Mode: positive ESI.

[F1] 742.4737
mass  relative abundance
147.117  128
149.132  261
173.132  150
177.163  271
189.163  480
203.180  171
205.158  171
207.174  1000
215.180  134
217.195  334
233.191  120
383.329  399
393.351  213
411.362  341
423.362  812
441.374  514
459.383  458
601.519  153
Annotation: Tentative composition C39H68NO12+. (p = 0.81). RT = 7.2 min.
Peak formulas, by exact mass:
m/z 147.117 C11H15+
m/z 149.132 C11H17+
m/z 173.132 C13H17+
m/z 177.163 C13H21+
m/z 189.163 C14H21+
m/z 203.180 C15H23+
m/z 207.174 C14H23O+
m/z 215.180 C16H23+
m/z 233.191 C16H25O+
m/z 411.362 C29H47O+
m/z 423.362 C30H47O+
m/z 441.374 C30H49O2+
m/z 459.383 C30H51O3+

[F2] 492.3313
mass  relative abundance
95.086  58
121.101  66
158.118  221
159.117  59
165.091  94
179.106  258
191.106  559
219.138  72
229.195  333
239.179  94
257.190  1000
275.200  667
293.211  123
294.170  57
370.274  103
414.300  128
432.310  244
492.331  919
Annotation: Tentative composition C28H46NO6+. (p = 0.77). RT = 8.0 min.
Peak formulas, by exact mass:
m/z 95.086 C7H11+
m/z 121.101 C9H13+
m/z 158.118 C8H16NO2+
m/z 159.117 C12H15+
m/z 165.091 C10H13O2+
m/z 179.106 C11H15O2+
m/z 191.106 C12H15O2+
m/z 219.138 C14H19O2+
m/z 229.195 C17H25+
m/z 239.179 C18H23+
m/z 257.190 C18H25O+
m/z 275.200 C18H27O2+
m/z 293.211 C18H29O3+ (C10H17NO3 lost)
m/z 294.170 C16H24NO4+ (C12H22O2 lost)
m/z 370.274 C24H36NO2+ (C4H10O4 lost)
m/z 414.300 C26H40NO3+ (C2H6O3 lost)
m/z 492.331 C28H46NO6+ precursor

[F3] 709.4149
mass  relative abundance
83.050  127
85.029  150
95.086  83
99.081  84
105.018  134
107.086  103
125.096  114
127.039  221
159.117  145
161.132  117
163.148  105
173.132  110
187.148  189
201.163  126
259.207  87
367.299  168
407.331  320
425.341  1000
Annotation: The ion is C38H61O12+. (p = 0.98). RT = 6.8 min.
Peak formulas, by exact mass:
m/z 83.050 C5H7O+
m/z 85.029 C4H5O2+
m/z 95.086 C7H11+
m/z 99.081 C6H11O+
m/z 105.018 C3H5O4+
m/z 107.086 C8H11+
m/z 125.096 C8H13O+
m/z 127.039 C6H7O3+
m/z 159.117 C12H15+
m/z 161.132 C12H17+
m/z 163.148 C12H19+
m/z 187.148 C14H19+
m/z 201.163 C15H21+
m/z 407.331 C29H43O+

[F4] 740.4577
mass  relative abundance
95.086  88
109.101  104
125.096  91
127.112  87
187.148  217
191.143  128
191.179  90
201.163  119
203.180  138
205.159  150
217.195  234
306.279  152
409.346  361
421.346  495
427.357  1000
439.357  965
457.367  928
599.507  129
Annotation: Tentative composition C39H66NO12+. (p = 0.51). RT = 7.4 min.
Peak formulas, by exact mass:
m/z 95.086 C7H11+
m/z 109.101 C8H13+
m/z 125.096 C8H13O+
m/z 127.112 C8H15O+
m/z 187.148 C14H19+
m/z 191.143 C13H19O+
m/z 191.179 C14H23+
m/z 201.163 C15H21+
m/z 203.180 C15H23+
m/z 205.159 C14H21O+
m/z 217.195 C16H25+
m/z 306.279 C20H36NO+
m/z 421.346 C30H45O+
m/z 427.357 C29H47O2+
m/z 439.357 C30H47O2+
m/z 457.367 C30H49O3+

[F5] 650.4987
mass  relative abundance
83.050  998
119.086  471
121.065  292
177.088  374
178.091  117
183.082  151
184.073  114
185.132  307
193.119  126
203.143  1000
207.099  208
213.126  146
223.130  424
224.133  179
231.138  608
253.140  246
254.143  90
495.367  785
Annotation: By mass alone: 119.086 C9H11+, 83.050 C5H7O+. RT = 7.5 min

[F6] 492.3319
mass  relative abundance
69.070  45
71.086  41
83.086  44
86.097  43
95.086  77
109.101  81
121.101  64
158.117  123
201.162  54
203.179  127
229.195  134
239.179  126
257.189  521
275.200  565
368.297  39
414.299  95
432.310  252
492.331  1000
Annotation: Tentative composition C28H46NO6+. (p = 0.77). RT = 8.5 min.
Peak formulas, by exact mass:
m/z 69.070 C5H9+
m/z 71.086 C5H11+
m/z 83.086 C6H11+
m/z 86.097 C5H12N+
m/z 95.086 C7H11+
m/z 109.101 C8H13+
m/z 121.101 C9H13+
m/z 158.117 C8H16NO2+
m/z 203.179 C15H23+
m/z 229.195 C17H25+
m/z 275.200 C18H27O2+
m/z 492.331 C28H46NO6+ precursor

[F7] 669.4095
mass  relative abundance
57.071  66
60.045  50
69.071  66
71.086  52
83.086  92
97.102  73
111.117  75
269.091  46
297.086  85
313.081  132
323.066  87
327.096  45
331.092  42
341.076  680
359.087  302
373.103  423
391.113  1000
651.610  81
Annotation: By mass alone: 111.117 C8H15+, 97.102 C7H13+, 83.086 C6H11+, 71.086 C5H11+, 69.071 C5H9+, 60.045 C2H6NO+, 57.071 C4H9+. RT = 7.9 min

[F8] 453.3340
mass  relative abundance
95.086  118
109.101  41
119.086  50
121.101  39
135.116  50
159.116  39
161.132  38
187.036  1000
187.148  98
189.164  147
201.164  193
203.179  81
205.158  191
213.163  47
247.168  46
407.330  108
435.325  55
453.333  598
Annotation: Ranked ion formulas (unconfirmed): C23H50O6P+ (score 0.82, explains 79%); C28H46NaO3+ (score 0.10, explains 87%). The first would be C23H49O6P as [M+H]+. Assuming C23H50O6P+: main product ions: 435.325 C23H48O5P+, 407.330 C22H48O4P+, 205.158 C14H21O+, 203.179 C15H23+, 201.164 C15H21+, 189.164 C14H21+, 187.148 C14H19+, 187.036 C4H12O6P+, 135.116 C10H15+, 119.086 C9H11+, 109.101 C8H13+, 95.086 C7H11+. Precursor loses CH2O2 to 407.330. RT = 7.6 min

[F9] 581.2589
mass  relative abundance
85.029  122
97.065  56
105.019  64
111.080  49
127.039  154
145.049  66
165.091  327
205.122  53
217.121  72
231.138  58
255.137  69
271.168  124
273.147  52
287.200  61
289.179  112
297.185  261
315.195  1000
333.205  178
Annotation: C29H41O12+; most likely C29H40O12 as [M+H]+. No structure assigned. (p = 0.87). RT = 7.0 min.
Peak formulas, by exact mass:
m/z 85.029 C4H5O2+
m/z 97.065 C6H9O+
m/z 105.019 C3H5O4+
m/z 111.080 C7H11O+
m/z 127.039 C6H7O3+
m/z 145.049 C6H9O4+
m/z 165.091 C10H13O2+
m/z 231.138 C15H19O2+
m/z 297.185 C20H25O2+
m/z 315.195 C20H27O3+

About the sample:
Species: Thymus praecox
Mass spectrometer: Orbitrap Fusion
Run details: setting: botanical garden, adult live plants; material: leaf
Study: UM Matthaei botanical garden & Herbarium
